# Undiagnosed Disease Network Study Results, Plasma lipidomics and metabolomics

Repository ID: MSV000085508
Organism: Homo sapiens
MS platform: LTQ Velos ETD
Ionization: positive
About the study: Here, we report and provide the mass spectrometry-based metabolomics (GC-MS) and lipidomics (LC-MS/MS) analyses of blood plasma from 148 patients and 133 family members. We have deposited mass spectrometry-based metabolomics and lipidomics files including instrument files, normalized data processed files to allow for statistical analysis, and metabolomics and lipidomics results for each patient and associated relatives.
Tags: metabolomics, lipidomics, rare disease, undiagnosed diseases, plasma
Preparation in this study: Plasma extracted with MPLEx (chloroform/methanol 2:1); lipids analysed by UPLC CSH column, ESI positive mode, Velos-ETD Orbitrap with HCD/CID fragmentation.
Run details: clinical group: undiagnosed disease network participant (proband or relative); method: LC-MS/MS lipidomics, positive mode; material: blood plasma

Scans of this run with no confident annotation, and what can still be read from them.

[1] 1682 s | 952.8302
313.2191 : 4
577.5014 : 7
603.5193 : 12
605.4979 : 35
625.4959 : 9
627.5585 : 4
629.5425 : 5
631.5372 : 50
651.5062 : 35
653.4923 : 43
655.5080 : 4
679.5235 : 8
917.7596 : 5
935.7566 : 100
Best ion formula, uncertain: C61H110NO6+. Some main peaks are unassigned, so the spectrum may be mixed.

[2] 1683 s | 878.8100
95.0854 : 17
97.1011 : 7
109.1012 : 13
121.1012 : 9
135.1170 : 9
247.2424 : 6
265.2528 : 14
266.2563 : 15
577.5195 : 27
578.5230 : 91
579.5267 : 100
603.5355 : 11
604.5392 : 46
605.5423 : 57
Small ions: 135.1170 C10H15+, 121.1012 C9H13+, 109.1012 C8H13+, 97.1011 C7H13+, 95.0854 C7H11+.

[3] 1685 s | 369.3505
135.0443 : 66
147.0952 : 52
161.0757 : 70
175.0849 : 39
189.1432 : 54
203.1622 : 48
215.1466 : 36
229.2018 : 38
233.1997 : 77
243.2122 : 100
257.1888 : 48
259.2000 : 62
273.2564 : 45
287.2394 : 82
Best ion formula, uncertain: C27H45+. This scan alone may not settle the call. Some main peaks are unassigned, so the spectrum may be mixed.

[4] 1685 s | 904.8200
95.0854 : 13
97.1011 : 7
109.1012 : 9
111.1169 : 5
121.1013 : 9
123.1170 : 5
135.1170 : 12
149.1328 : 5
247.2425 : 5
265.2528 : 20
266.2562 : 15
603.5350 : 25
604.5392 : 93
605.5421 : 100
Best ion formula, uncertain: C57H108NO6+. The selected precursor is its M+2 isotope peak.

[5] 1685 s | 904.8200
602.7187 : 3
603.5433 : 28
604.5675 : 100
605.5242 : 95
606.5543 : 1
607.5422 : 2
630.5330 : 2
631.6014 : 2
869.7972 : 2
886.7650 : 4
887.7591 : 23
Best ion formula, uncertain: C57H108NO6+. The selected precursor is its M+2 isotope peak. (p = 0.57)

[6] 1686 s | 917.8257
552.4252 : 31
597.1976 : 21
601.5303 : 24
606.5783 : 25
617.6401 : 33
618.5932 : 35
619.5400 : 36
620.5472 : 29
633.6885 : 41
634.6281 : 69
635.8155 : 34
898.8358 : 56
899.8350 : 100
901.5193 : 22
Best ion formula, uncertain: C57H109N2O6+. This scan alone may not settle the call.

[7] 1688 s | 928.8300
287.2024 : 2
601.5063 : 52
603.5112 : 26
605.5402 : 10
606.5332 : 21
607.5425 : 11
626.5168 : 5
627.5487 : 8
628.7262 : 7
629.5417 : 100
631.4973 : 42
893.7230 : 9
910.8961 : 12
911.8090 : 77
Ion formula C59H110NO6+; adduct and structure open.

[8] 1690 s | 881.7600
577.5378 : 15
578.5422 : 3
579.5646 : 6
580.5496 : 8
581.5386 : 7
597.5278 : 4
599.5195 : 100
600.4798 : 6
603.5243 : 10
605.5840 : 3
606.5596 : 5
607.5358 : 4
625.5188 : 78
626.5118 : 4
Best ion formula, uncertain: C57H101O6+. This scan alone may not settle the call.

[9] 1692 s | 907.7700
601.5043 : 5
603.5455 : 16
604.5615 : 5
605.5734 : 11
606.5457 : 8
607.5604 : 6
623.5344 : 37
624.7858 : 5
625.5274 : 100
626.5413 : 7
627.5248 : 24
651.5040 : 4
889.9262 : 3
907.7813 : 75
Ion formula C57H104NaO6+; adduct and structure open. This scan alone may not settle the call.

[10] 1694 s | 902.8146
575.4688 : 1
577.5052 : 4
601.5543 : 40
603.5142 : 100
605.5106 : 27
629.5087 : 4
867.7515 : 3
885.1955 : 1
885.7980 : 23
Ion formula C57H108NO6+; adduct and structure open. This scan alone may not settle the call. Some main peaks are unassigned, so the spectrum may be mixed.

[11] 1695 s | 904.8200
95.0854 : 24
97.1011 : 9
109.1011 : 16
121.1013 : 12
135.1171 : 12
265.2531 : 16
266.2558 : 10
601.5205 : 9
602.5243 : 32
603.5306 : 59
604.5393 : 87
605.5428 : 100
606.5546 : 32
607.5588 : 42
Best ion formula, uncertain: C57H108NO6+. The selected precursor is its M+2 isotope peak.

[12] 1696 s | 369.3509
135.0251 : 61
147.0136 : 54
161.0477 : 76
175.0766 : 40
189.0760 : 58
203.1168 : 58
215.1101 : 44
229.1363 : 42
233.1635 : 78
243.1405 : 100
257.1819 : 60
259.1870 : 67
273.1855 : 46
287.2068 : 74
Ion formula C27H45+; adduct and structure open. This scan alone may not settle the call. Some main peaks are unassigned, so the spectrum may be mixed.

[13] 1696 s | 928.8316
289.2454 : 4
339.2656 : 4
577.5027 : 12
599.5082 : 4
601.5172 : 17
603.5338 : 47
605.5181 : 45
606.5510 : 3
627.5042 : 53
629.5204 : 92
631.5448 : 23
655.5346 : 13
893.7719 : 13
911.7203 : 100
Ion formula C59H110NO6+; adduct and structure open. Some main peaks are unassigned, so the spectrum may be mixed.

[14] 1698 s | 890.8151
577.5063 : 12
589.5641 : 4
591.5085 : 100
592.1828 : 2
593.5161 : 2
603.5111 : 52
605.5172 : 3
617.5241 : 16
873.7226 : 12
Ion formula C56H108NO6+; adduct and structure open. Some main peaks are unassigned, so the spectrum may be mixed.

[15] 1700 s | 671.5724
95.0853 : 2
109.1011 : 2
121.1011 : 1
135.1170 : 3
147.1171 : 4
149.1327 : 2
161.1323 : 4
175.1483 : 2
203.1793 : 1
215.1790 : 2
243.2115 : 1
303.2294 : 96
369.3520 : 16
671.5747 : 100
Tentatively the lipid CE 18:2 (C45H76O2, [M+Na]+). (p = 0.58).
Assigned peaks: m/z 161.1323 C12H17+; m/z 303.2294 C18H32NaO2+; m/z 369.3520 C27H45+; m/z 671.5747 C45H76NaO2+ precursor

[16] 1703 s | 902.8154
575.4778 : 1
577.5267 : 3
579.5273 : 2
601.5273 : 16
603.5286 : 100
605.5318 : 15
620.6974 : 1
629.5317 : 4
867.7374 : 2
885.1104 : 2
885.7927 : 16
Ion formula C57H108NO6+; adduct and structure open. Some main peaks are unassigned, so the spectrum may be mixed.

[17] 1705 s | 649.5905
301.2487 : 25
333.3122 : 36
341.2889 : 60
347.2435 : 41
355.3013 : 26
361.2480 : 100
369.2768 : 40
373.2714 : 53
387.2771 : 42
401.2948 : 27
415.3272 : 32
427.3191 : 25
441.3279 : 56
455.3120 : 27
Best ion formula, uncertain: C45H77O2+. This scan alone may not settle the call. Some main peaks are unassigned, so the spectrum may be mixed.

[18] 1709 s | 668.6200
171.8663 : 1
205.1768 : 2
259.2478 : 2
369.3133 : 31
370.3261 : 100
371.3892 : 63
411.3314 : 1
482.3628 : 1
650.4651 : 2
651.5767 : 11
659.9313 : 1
Best ion formula, uncertain: C41H82NO5+. This scan alone may not settle the call. Some main peaks are unassigned, so the spectrum may be mixed.

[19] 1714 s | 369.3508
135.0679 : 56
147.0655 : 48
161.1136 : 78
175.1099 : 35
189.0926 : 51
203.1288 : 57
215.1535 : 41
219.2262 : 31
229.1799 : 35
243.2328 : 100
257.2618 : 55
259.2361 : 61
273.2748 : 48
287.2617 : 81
Ion formula C27H45+; adduct and structure open. This scan alone may not settle the call. Some main peaks are unassigned, so the spectrum may be mixed.

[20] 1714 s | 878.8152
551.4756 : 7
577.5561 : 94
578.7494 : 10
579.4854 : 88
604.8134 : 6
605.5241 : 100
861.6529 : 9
Best ion formula, uncertain: C55H108NO6+. (p = 0.73).
Assigned peaks: m/z 577.5561 C38H73O3+; m/z 579.4854 C35H65NO5+•

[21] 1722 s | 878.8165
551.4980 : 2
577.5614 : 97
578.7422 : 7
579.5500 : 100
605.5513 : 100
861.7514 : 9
C55H108NO6+; most likely C55H104O6 as [M+NH4]+. No structure assigned.

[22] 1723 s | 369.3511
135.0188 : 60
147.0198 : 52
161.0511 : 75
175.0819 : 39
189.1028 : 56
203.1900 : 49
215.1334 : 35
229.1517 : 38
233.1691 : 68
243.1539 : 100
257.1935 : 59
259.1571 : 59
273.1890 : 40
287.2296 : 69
Ion formula C27H45+; adduct and structure open. This scan alone may not settle the call. Some main peaks are unassigned, so the spectrum may be mixed.

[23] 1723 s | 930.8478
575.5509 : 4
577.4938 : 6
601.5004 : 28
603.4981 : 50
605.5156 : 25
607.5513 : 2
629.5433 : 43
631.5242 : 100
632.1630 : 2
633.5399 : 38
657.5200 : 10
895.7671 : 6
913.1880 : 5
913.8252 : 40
Ion formula C59H112NO6+; adduct and structure open.

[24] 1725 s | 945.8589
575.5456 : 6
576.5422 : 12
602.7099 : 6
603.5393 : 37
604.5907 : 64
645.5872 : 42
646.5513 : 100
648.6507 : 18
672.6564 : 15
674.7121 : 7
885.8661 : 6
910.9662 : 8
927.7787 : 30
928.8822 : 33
Best ion formula, uncertain: C59H113N2O6+. This ion alone may not settle the call.

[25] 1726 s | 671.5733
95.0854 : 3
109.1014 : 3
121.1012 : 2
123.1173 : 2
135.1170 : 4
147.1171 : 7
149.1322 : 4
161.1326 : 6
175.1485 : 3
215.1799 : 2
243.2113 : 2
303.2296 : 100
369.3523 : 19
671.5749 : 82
Tentatively the lipid CE 18:2 (C45H76O2, [M+Na]+). (p = 0.58).
Assigned peaks: m/z 135.1170 C10H15+; m/z 147.1171 C11H15+; m/z 161.1326 C12H17+; m/z 303.2296 C18H32NaO2+; m/z 369.3523 C27H45+; m/z 671.5749 C45H76NaO2+ precursor

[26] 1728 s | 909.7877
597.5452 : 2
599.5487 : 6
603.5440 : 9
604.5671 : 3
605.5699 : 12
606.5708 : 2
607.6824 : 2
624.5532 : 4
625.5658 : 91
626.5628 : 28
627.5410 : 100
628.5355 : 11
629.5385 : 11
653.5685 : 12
Ion formula C57H106NaO6+; adduct and structure open. This scan alone may not settle the call.

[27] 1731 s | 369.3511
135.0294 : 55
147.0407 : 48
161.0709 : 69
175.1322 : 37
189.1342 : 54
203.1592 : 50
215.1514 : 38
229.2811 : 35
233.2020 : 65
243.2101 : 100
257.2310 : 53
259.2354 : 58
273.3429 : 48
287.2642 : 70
Best ion formula, uncertain: C27H45+. Some main peaks are unassigned, so the spectrum may be mixed.

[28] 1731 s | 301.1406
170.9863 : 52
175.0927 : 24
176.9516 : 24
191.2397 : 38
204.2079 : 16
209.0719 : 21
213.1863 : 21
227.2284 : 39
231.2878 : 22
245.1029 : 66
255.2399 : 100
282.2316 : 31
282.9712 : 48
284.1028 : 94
Best ion formula, uncertain: C16H22NaO4+. This scan alone may not settle the call. Some main peaks are unassigned, so the spectrum may be mixed.

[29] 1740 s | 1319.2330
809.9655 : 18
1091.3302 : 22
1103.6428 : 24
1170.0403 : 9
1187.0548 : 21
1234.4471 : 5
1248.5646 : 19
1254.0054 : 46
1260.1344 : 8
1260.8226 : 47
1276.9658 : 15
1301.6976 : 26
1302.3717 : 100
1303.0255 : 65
Best ion formula, uncertain: C90H160NO4+. This ion alone may not settle the call. Some main peaks are unassigned, so the spectrum may be mixed.
